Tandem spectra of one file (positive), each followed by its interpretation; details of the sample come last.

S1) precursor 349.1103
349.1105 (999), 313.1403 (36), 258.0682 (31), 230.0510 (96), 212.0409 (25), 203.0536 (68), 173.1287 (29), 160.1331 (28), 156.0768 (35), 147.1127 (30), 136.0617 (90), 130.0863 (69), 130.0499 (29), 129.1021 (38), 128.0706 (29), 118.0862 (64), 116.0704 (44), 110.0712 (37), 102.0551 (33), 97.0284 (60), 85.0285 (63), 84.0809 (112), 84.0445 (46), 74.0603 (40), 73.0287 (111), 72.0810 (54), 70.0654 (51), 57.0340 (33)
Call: Mass differences fit C6H10O4 to 203.0536. Small ions: 147.1127 C6H15N2O2+, 130.0863 C6H12NO2+, 130.0499 C5H8NO3+, 118.0862 C5H12NO2+, 116.0704 C5H10NO2+, 110.0712 C5H8N3+, 102.0551 C4H8NO2+, 97.0284 C5H5O2+, 85.0285 C4H5O2+, 84.0809 C5H10N+, 84.0445 C4H6NO+, 74.0603 C3H8NO+, 73.0287 C3H5O2+, 72.0810 C4H10N+, 70.0654 C4H8N+, 57.0340 C3H5O+. Often a marker: 110.0712 (histidine immonium), 84.0809 (lysine or pipecolate immonium), 84.0445 (glutamate or glutamine fragment); isomers are possible. RT 19 s.

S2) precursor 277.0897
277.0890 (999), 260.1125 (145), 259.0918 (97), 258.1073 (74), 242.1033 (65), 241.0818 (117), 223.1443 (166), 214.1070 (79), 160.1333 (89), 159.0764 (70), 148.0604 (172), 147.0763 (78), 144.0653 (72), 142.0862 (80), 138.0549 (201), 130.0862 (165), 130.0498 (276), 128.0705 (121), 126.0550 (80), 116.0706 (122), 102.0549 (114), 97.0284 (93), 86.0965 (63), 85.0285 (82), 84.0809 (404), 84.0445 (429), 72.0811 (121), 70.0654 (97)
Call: Small ions: 159.0764 C6H11N2O3+, 147.0763 C5H11N2O3+, 144.0653 C6H10NO3+, 130.0498 C5H8NO3+, 116.0706 C5H10NO2+, 102.0549 C4H8NO2+, 86.0965 C5H12N+, 85.0285 C4H5O2+, 84.0809 C5H10N+, 84.0445 C4H6NO+, 72.0811 C4H10N+, 70.0654 C4H8N+. Often a marker: 84.0809 (lysine or pipecolate immonium), 84.0445 (glutamate or glutamine fragment), 70.0654 (proline immonium); isomers are possible. RT 19 s.

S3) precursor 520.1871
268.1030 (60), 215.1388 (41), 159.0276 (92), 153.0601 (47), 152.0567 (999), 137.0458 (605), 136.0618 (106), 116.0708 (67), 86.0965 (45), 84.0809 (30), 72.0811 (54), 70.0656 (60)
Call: Small ions: 116.0708 C5H10NO2+, 72.0811 C4H10N+, 70.0656 C4H8N+. RT 27 s.

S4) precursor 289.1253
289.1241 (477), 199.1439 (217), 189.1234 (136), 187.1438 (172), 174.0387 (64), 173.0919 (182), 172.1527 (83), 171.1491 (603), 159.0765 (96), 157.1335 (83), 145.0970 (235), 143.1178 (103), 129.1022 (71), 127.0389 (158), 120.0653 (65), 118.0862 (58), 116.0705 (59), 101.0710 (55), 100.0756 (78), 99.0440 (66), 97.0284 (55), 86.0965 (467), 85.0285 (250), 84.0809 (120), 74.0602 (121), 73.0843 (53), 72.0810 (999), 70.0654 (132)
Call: Small ions: 173.0919 C7H13N2O3+, 159.0765 C6H11N2O3+, 145.0970 C6H13N2O2+, 129.1022 C6H13N2O+, 120.0653 C4H10NO3+, 118.0862 C5H12NO2+, 116.0705 C5H10NO2+, 101.0710 C4H9N2O+, 86.0965 C5H12N+, 85.0285 C4H5O2+, 84.0809 C5H10N+, 74.0602 C3H8NO+, 72.0810 C4H10N+, 70.0654 C4H8N+. Often a marker: 86.0965 (leucine or isoleucine immonium); isomers are possible. RT 29 s.

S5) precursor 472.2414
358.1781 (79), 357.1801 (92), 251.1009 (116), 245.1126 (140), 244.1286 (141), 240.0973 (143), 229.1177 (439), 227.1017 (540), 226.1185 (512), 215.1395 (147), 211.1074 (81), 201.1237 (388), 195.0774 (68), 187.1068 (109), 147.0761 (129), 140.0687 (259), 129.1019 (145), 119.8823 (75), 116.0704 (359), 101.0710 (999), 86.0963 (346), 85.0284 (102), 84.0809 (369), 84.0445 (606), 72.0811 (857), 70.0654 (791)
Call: Small ions: 147.0761 C5H11N2O3+, 116.0704 C5H10NO2+, 101.0710 C4H9N2O+, 86.0963 C5H12N+, 85.0284 C4H5O2+, 84.0809 C5H10N+, 84.0445 C4H6NO+, 72.0811 C4H10N+, 70.0654 C4H8N+. Often a marker: 86.0963 (leucine or isoleucine immonium), 84.0809 (lysine or pipecolate immonium), 84.0445 (glutamate or glutamine fragment); isomers are possible. RT 38 s.

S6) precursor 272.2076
272.2082 (978, precursor), 266.9106 (74), 255.0968 (67), 248.9010 (77), 227.1029 (254), 210.9212 (149), 192.9098 (184), 174.8999 (94), 171.0766 (685), 153.0657 (381), 153.0543 (83), 148.1122 (88, C10H14N+), 142.0866 (78, C7H12NO2+), 129.1020 (382, C6H13N2O+), 128.1067 (70, C7H14NO+), 126.0912 (76, C7H12NO+), 116.0706 (999, C5H10NO2+), 114.1026 (695, C5H12N3+), 114.0913 (407, C6H12NO+), 112.0759 (427, C6H10NO+), 110.0713 (146, C5H8N3+), 110.0602 (75, C6H8NO+), 86.0965 (812, C5H12N+), 84.9598 (204), 84.0809 (366, C5H10N+), 84.0444 (159, C4H6NO+), 72.0810 (745, C4H10N+), 70.0654 (641, C4H8N+)
Call: C12H26N5O2+; most likely C12H25N5O2 as [M+H]+. No structure assigned. Confidence 0.81. RT 44 s.
Candidates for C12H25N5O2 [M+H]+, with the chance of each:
  CC(=O)NC(C(=O)NCCCCNC(=N)N)C(C)C (in silico) 17%
  CCC(C)C(NC=O)C(=O)NCCCCNC(=N)N (in silico) 3%
  not listed 80%

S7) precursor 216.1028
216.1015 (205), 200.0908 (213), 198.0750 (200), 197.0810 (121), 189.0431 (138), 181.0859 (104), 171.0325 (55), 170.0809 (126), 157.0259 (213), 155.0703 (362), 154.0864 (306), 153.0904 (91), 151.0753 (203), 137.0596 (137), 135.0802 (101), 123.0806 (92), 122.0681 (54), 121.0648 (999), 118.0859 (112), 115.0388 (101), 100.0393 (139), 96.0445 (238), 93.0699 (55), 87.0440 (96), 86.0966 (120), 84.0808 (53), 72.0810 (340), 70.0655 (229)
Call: Tentative composition C13H14NO2+. This scan alone may not settle the call. RT 50 s.

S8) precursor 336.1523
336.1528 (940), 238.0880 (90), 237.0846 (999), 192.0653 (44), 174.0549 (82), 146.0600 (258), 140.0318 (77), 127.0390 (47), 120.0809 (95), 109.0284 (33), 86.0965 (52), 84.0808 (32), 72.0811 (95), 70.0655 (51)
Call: Small ions: 120.0809 C8H10N+, 86.0965 C5H12N+, 72.0811 C4H10N+, 70.0655 C4H8N+. RT 94 s.

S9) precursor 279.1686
279.1711 (318, precursor), 263.1389 (537, C14H19N2O3+), 262.1430 (63, C15H20NO3+), 220.0607 (82), 204.0437 (268), 191.0703 (97, C11H11O3+), 178.0577 (88), 177.0546 (999, C10H9O3+), 166.0860 (86, C9H12NO2+), 156.0115 (142), 149.0595 (189, C9H9O2+), 149.0232 (125, C8H5O3+), 147.0439 (369, C9H7O2+), 145.0282 (169, C9H5O2+), 129.1023 (232, C6H13N2O+), 124.0868 (148), 121.0645 (155, C8H9O+), 120.0808 (131, C8H10N+), 116.0703 (97, C5H10NO2+), 115.0866 (624, C5H11N2O+), 114.0916 (143, C6H12NO+), 110.0712 (85), 108.0443 (90, C6H6NO+), 98.0600 (188, C5H8NO+), 86.0965 (517, C5H12N+), 84.0809 (149, C5H10N+), 72.0811 (324, C4H10N+), 70.0655 (321, C4H8N+)
Call: Tentative composition C15H23N2O3+. This scan alone may not settle the call. Confidence 0.83. RT 112 s.

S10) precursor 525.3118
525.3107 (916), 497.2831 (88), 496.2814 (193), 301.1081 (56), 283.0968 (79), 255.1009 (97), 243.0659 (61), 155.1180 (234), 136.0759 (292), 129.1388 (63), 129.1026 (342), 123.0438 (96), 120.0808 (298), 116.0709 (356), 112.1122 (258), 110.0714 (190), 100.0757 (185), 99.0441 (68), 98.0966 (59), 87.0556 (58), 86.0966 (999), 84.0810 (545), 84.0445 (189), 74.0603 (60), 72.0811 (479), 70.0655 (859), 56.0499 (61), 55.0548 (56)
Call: Small ions: 155.1180 C8H15N2O+, 136.0759 C8H10NO+, 129.1388 C7H17N2+, 129.1026 C6H13N2O+, 120.0808 C8H10N+, 116.0709 C5H10NO2+, 112.1122 C7H14N+, 98.0966 C6H12N+, 87.0556 C3H7N2O+, 86.0966 C5H12N+, 84.0810 C5H10N+, 84.0445 C4H6NO+, 74.0603 C3H8NO+, 72.0811 C4H10N+, 70.0655 C4H8N+, 56.0499 C3H6N+, 55.0548 C4H7+. Often a marker: 136.0759 (tyrosine immonium), 120.0808 (phenylalanine immonium), 86.0966 (leucine or isoleucine immonium); isomers are possible. RT 127 s.

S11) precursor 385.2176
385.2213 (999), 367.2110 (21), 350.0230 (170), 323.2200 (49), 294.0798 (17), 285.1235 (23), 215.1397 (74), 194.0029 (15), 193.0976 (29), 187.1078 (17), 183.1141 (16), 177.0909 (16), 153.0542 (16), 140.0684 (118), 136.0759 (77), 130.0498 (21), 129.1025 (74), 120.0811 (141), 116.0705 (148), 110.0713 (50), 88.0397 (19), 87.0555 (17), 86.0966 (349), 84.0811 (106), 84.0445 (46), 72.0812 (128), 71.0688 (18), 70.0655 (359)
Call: Small ions: 136.0759 C8H10NO+, 130.0498 C5H8NO3+, 129.1025 C6H13N2O+, 120.0811 C8H10N+, 116.0705 C5H10NO2+, 88.0397 C3H6NO2+, 86.0966 C5H12N+, 84.0811 C5H10N+, 84.0445 C4H6NO+, 72.0812 C4H10N+, 70.0655 C4H8N+. Often a marker: 136.0759 (tyrosine immonium), 120.0811 (phenylalanine immonium), 86.0966 (leucine or isoleucine immonium); isomers are possible. RT 134 s.

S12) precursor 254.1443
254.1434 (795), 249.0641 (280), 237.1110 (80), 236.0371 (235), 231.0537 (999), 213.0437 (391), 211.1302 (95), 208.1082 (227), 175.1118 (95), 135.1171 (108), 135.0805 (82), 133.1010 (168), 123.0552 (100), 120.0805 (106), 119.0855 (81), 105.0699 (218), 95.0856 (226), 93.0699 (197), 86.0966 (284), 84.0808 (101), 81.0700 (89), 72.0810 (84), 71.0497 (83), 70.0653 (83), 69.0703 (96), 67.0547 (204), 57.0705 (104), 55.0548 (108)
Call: Small ions: 67.0547 C5H7+, 57.0705 C4H9+, 55.0548 C4H7+. RT 135 s.

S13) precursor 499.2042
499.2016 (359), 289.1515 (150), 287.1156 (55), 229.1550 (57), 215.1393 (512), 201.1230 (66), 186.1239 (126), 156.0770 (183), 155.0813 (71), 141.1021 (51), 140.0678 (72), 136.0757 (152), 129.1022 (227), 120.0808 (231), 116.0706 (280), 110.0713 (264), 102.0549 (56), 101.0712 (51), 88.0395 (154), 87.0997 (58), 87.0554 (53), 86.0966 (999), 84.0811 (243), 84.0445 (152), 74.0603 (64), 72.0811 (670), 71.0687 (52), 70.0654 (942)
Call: Small ions: 120.0808 C8H10N+, 116.0706 C5H10NO2+, 102.0549 C4H8NO2+, 101.0712 C4H9N2O+, 88.0395 C3H6NO2+, 87.0554 C3H7N2O+, 86.0966 C5H12N+, 84.0811 C5H10N+, 84.0445 C4H6NO+, 74.0603 C3H8NO+, 72.0811 C4H10N+, 70.0654 C4H8N+. Often a marker: 120.0808 (phenylalanine immonium), 86.0966 (leucine or isoleucine immonium), 84.0811 (lysine or pipecolate immonium); isomers are possible. RT 135 s.

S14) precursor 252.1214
252.1206 (999, precursor), 235.1308 (50), 235.1082 (535), 234.1481 (33), 217.1223 (33), 205.0864 (30), 175.1116 (32), 147.1168 (62), 135.0805 (34, C9H11O+), 133.1008 (38, C10H13+), 132.1017 (67, C6H14NO2+), 131.0858 (30, C10H11+), 123.0803 (31, C8H11O+), 121.1012 (33, C9H13+), 121.0649 (35, C8H9O+), 120.0807 (36, C8H10N+), 119.0851 (64, C9H11+), 109.1012 (57, C8H13+), 109.0648 (62, C7H9O+), 107.0853 (36, C8H11+), 107.0488 (73, C7H7O+), 105.0695 (29, C8H9+), 104.1070 (336, C5H14NO+), 95.0853 (61, C7H11+), 93.0700 (34, C7H9+), 86.0965 (31, C5H12N+), 81.0698 (68, C6H9+), 70.0654 (33, C4H8N+)
Call: C11H19NNaO4+; most likely C11H19NO4 as [M+Na]+. No structure assigned. This ion alone may not settle the call. Confidence 0.73. RT 140 s.

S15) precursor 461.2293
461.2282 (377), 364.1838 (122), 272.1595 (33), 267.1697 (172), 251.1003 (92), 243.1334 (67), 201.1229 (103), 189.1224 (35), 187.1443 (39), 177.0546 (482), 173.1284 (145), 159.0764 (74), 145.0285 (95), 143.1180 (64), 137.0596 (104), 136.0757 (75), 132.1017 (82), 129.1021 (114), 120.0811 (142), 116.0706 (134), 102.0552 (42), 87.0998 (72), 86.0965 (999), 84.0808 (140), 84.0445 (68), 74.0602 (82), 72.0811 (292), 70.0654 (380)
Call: Small ions: 159.0764 C6H11N2O3+, 143.1180 C7H15N2O+, 136.0757 C8H10NO+, 120.0811 C8H10N+, 116.0706 C5H10NO2+, 86.0965 C5H12N+, 84.0808 C5H10N+, 84.0445 C4H6NO+, 74.0602 C3H8NO+, 72.0811 C4H10N+, 70.0654 C4H8N+. Often a marker: 86.0965 (leucine or isoleucine immonium), 70.0654 (proline immonium); isomers are possible. Formula candidates: C24H33N2O7+, score 0.23. RT 145 s.

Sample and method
Organism: Mus musculus
Acquired on: Q Exactive
Study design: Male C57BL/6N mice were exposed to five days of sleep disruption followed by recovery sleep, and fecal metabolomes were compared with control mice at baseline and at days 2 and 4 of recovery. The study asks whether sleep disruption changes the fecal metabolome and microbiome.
Run details: strain: C57BL/6N; method: C18 UHPLC, Q Exactive, positive mode; material: feces
Dataset: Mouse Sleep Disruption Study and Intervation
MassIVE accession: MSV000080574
